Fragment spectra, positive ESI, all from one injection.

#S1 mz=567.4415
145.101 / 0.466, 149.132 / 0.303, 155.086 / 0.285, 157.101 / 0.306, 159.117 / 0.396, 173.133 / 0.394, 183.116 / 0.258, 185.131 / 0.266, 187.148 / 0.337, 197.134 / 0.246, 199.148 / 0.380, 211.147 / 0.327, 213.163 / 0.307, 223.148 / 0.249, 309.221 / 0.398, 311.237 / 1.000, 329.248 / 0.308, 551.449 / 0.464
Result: Ion formula probably C37H59O4+. Estimated probability 0.88. Retention 346 s.
Annotated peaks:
- 149.132 C11H17+
- 155.086 C12H11+
- 183.116 C14H15+
- 187.148 C14H19+
- 199.148 C15H19+
- 211.147 C16H19+
- 213.163 C16H21+
- 223.148 C17H19+
- 309.221 C22H29O+
- 311.237 C22H31O+
- 329.248 C22H33O2+

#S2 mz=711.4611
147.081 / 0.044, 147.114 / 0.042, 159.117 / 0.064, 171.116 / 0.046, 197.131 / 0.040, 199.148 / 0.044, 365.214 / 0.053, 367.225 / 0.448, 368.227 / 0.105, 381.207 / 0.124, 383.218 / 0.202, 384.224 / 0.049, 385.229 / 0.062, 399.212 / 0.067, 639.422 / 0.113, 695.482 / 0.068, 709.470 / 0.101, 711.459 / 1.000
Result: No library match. No formula scored well. Retention 347 s.

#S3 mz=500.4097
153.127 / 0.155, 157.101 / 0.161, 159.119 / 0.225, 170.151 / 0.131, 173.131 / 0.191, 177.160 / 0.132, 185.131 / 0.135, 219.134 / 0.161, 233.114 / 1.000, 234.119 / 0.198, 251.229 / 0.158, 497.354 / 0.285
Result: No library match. No formula scored well. Small ions: 153.127 C10H17O+. Retention 350 s.

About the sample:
Mass spectrometer: maXis
Study design: Synthetic mixtures of acyl esters were made by esterification with fatty acids of different chain lengths and analysed by LC-MS/MS to create reference MS/MS spectra. These spectra support reverse metabolomics searches of public data. No biological comparison is designed.
Sample: material: synthetic acyl ester mixture with fatty acid C22:5; run type: standard; method: LC-MS/MS, maXis Q-ToF, positive mode
Study: Synthetic mixtures of acyl esters
